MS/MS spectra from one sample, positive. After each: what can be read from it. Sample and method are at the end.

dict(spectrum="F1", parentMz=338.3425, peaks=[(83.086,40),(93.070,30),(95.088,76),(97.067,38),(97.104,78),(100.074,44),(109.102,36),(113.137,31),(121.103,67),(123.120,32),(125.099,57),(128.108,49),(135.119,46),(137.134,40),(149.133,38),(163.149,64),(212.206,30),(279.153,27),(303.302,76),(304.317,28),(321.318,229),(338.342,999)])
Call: Ion formula C22H44NO+; adduct and structure open. tR 12.0 min.

dict(spectrum="F2", parentMz=760.5861, peaks=[(86.100,28),(124.998,58),(153.091,20),(184.029,23),(184.075,999,"C12H10NO+"),(185.077,69),(252.269,20),(311.191,25),(327.139,28),(393.226,21),(445.369,20),(617.593,21),(619.603,42,"C41H79O3+ loss of CH4NO5P"),(623.500,52),(668.273,22),(758.425,26),(758.572,76),(760.583,306,"C42H83NO8P+ (precursor)")])
Call: Ion C42H83NO8P+, likely [M+H]+ of C42H82NO8P; structure open. tR 11.5 min.

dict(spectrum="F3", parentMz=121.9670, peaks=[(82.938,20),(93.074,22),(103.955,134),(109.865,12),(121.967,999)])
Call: Reads as inorganic or metal-containing ion. tR 11.9 min.

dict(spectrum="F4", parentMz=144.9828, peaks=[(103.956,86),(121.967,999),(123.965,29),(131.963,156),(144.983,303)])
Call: Probably not a sample metabolite as such: chromium adduct ion, CrC2H7NO3+. A better scan would help confirm this. tR 12.0 min.

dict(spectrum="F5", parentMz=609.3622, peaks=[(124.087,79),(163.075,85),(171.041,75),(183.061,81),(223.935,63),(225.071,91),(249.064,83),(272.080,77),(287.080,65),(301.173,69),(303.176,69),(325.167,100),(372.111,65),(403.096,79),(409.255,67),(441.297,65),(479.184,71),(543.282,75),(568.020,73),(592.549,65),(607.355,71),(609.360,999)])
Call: Reads as siloxane background ion. A better scan would help confirm this. tR 11.5 min.

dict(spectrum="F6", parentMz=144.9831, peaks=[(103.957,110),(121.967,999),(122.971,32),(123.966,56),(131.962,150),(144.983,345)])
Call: Probably not a sample metabolite as such: chromium adduct ion, CrC2H7NO3+. A better scan would help confirm this. tR 12.0 min.

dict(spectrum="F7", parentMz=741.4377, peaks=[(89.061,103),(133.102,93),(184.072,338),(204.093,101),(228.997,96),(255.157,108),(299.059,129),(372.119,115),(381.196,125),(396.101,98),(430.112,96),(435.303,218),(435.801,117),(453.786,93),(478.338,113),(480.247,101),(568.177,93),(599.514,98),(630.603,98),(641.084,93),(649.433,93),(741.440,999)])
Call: Unknown. tR 11.7 min.

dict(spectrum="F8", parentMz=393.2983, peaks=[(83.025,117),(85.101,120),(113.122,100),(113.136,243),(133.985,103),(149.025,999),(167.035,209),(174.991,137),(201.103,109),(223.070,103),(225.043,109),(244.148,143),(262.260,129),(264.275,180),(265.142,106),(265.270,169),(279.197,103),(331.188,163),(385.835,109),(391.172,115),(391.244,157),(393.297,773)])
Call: Best ion formula, uncertain: C22H42NaO4+. A better scan would help confirm this. tR 12.0 min.

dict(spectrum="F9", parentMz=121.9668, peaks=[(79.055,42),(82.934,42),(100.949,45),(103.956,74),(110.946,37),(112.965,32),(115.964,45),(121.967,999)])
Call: Reads as inorganic or metal-containing ion. tR 11.9 min.

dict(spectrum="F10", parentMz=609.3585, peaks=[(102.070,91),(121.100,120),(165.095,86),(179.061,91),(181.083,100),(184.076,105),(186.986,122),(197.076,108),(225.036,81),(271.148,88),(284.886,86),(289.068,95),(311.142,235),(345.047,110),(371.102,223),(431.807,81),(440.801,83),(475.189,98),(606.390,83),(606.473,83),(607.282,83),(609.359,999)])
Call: Reads as siloxane background ion. A better scan would help confirm this. tR 11.5 min.

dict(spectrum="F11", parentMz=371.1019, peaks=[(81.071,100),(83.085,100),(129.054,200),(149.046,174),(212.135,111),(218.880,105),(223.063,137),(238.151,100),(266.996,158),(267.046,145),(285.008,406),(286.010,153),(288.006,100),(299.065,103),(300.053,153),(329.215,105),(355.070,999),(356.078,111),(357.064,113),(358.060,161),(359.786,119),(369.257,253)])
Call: Not annotated. tR 11.8 min.

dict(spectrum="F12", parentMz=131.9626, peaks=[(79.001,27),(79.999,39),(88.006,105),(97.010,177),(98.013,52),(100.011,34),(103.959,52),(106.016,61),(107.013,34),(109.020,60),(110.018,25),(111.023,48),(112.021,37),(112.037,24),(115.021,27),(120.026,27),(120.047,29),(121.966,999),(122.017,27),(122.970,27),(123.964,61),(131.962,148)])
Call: Reads as inorganic or metal-containing ion. tR 11.9 min.

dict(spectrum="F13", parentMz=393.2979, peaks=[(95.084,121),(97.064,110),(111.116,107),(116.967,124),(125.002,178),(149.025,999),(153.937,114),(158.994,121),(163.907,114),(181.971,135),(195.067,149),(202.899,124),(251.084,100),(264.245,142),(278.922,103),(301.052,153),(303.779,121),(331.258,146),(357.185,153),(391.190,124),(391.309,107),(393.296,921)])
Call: Best ion formula, uncertain: C22H42NaO4+. A better scan would help confirm this. tR 12.0 min.

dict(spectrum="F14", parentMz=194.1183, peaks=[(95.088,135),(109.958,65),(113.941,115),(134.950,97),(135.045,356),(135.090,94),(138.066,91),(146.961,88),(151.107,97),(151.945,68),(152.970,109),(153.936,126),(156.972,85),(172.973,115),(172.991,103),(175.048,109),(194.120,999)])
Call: Precursor loses C3H9N to 135.045. tR 11.5 min.

dict(spectrum="F15", parentMz=835.6689, peaks=[(83.088,119),(109.077,119),(125.001,125),(184.074,999,"C5H15NO4P+"),(204.899,125),(247.060,119),(332.980,125),(353.152,132),(419.250,122),(448.370,132),(453.221,142),(457.760,119),(524.382,171),(563.944,142),(651.576,119,"C47H73N+•"),(652.617,280),(653.611,165),(700.396,152),(776.611,129,"C47H85O6P+•"),(777.596,152),(808.011,237),(835.681,682)])
Call: Ion C49H92N2O6P+, likely [M+H]+ of C49H91N2O6P; structure open. Likely class: Sphingolipids. tR 11.9 min.

dict(spectrum="F16", parentMz=454.4258, peaks=[(85.101,36),(138.128,275,"C9H16N+"),(139.131,53),(166.124,198),(167.124,41),(184.073,23),(184.134,518,"C10H18NO2+"),(185.143,42),(198.999,23),(268.303,69),(269.303,31),(270.317,403,"C18H40N+ loss of C10H16O3"),(271.321,59),(408.416,103),(409.429,39),(419.402,23),(436.415,999,"C28H54NO2+ loss of H2O"),(437.420,452),(438.424,56),(454.425,463,"C28H56NO3+ (precursor)")])
Call: Ion formula C28H56NO3+; adduct and structure open. A better scan would help confirm this. tR 11.9 min.

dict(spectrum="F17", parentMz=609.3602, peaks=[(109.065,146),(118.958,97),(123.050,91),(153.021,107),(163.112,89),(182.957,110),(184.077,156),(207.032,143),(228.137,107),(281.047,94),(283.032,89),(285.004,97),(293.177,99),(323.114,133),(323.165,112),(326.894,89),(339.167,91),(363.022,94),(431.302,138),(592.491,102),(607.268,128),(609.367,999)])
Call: Reads as siloxane background ion. A better scan would help confirm this. tR 11.5 min.

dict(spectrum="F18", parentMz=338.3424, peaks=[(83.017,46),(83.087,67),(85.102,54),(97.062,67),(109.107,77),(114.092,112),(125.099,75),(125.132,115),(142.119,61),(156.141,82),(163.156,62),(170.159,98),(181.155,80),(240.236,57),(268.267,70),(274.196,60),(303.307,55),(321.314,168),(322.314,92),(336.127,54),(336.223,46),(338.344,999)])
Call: Candidate ion formulas, none certain: C22H44NO+ (20% of fragment height). Precursor loses NH3 to 321.314. tR 11.5 min.

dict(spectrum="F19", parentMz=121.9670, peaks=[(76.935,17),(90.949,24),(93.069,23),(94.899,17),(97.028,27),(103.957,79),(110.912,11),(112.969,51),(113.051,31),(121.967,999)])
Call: Reads as inorganic or metal-containing ion. tR 11.9 min.

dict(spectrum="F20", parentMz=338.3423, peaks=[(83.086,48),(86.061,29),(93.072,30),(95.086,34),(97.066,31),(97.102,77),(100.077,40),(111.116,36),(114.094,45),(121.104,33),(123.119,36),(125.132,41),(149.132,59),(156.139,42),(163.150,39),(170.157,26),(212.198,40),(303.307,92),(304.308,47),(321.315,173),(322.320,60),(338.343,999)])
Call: Ion formula C22H44NO+; adduct and structure open. A better scan would help confirm this. tR 12.0 min.

dict(spectrum="F21", parentMz=454.4260, peaks=[(80.946,132),(85.104,105),(118.075,64),(123.117,67,"C9H15+"),(138.128,439,"C9H16N+"),(149.099,74),(150.985,63),(166.123,371,"C10H16NO+"),(184.133,432,"C10H18NO2+"),(237.108,85),(268.302,111),(270.314,594,"C18H40N+ loss of C10H16O3"),(271.323,211),(311.346,66),(315.176,78),(405.058,64),(408.422,86,"C27H54NO+ loss of CH2O2"),(409.422,64),(434.803,86),(436.416,999,"C28H54NO2+ loss of H2O"),(437.420,556),(454.427,888,"C28H56NO3+ (precursor)")])
Call: [M+H]+ of C28H55NO3; a weak lead is 10-(octadecylamino)-10-oxodecanoic acid, CCCCCCCCCCCCCCCCCCNC(=O)CCCCCCCCC(=O)O or something close to it. tR 11.9 min.
Structure candidates for C28H55NO3 [M+H]+, most likely first: 10-(octadecylamino)-10-oxodecanoic acid, CCCCCCCCCCCCCCCCCCNC(=O)CCCCCCCCC(=O)O, p=63%; other, p=37%

dict(spectrum="F22", parentMz=887.5652, peaks=[(121.021,120),(123.044,120,"C7H7O2+"),(134.996,114),(203.023,117),(269.227,117,"C20H29+"),(276.090,120,"C15H17O3P+•"),(287.237,144,"C20H31O+"),(297.090,114,"C21H13O2+"),(341.306,393,"C21H41O3+"),(343.277,132),(345.145,132,"C16H26O6P+"),(355.064,111),(376.995,111),(405.188,114,"C15H34O10P+"),(411.203,165,"C21H31O8+"),(422.054,165),(447.095,123),(456.787,120),(627.536,999,"C41H71O4+"),(628.532,810),(629.535,279),(843.967,129)])
Call: Likely the lipid PI 38:4 (C47H83O13P, [M+H]+). tR 11.6 min.

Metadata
Mass spectrometer: maXis 4G
Run type: blank
Dataset: Nobel twin study blood plasma
Repository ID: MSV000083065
